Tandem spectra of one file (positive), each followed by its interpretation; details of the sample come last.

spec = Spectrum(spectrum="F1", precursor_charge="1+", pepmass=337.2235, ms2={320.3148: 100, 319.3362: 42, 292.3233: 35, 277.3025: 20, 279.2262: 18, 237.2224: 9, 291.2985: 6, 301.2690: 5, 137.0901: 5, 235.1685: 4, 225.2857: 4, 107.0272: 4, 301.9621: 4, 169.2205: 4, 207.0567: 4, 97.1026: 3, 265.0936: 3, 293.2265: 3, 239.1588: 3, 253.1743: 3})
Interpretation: Ion formula probably C17H29N4O3+. This scan alone may not settle the call. Some main peaks are unassigned, so the spectrum may be mixed. RT 367 s.

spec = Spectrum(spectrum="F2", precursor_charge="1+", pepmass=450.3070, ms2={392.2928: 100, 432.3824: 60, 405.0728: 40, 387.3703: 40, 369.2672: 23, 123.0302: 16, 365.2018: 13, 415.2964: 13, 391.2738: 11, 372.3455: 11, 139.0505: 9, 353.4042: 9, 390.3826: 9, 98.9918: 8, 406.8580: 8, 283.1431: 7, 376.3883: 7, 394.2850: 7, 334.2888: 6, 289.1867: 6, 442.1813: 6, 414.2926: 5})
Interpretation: By mass alone: 139.0505 C6H7N2O2+. No confident formula. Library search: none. RT 370 s.

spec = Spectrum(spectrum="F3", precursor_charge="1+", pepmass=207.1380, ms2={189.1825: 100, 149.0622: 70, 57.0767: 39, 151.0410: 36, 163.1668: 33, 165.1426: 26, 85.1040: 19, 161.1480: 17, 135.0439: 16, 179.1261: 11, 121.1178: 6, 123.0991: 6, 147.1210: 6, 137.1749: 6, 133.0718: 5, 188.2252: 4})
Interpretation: Ion formula C13H19O2+; adduct and structure open. This scan alone may not settle the call. Some main peaks are unassigned, so the spectrum may be mixed. RT 373 s.

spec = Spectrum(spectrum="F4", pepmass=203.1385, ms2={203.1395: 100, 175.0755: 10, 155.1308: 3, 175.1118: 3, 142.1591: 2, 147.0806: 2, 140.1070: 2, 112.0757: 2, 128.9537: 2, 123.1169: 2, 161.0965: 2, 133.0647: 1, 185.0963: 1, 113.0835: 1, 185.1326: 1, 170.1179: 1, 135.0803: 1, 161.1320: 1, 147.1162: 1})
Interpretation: Precursor loses C3H9NO2 to 112.0757. By mass alone: 170.1179 C9H16NO2+, 140.1070 C8H14NO+, 112.0757 C6H10NO+. No confident formula. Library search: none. RT 377 s.

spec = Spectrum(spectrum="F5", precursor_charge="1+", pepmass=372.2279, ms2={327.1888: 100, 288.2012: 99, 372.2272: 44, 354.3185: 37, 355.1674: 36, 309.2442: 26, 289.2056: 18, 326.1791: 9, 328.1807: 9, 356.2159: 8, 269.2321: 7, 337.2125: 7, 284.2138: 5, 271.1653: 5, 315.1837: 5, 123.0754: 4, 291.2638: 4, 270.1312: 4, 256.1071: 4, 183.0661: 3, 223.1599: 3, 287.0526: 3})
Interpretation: Ion formula probably C21H30N3O3+. This scan alone may not settle the call. Some main peaks are unassigned, so the spectrum may be mixed. RT 385 s.

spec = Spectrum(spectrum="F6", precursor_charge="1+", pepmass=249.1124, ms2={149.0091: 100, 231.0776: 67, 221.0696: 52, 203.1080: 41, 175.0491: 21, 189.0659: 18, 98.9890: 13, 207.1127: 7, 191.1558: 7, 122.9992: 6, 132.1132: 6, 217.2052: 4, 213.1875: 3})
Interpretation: Ion formula C14H17O4+; adduct and structure open. This scan alone may not settle the call. Some main peaks are unassigned, so the spectrum may be mixed. RT 391 s.

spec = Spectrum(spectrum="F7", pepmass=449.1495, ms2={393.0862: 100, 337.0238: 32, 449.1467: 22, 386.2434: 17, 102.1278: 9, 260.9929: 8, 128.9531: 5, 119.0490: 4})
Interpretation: Precursor loses C4H8 to 393.0862. By mass alone: 102.1278 C6H16N+. Tentative formulas, best first: C20H25N4O6S+ (score 0.09, explains 71%). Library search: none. RT 393 s.

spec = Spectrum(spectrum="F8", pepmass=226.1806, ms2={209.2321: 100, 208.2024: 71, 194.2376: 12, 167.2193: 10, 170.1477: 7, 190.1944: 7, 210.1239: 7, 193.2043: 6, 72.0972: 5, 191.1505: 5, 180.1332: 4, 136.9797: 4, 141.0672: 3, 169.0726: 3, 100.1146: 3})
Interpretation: Ion formula probably C13H24NO2+. This scan alone may not settle the call. Some main peaks are unassigned, so the spectrum may be mixed. RT 395 s.

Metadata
Source: Homo sapiens
MS platform: LTQ Orbitrap Velos
Preparation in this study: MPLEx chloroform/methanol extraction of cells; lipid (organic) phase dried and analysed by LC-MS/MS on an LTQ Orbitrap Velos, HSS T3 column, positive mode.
Material: primary lung fibroblasts
Time: 36 h
Treatment: mock infection (no virus)
Method: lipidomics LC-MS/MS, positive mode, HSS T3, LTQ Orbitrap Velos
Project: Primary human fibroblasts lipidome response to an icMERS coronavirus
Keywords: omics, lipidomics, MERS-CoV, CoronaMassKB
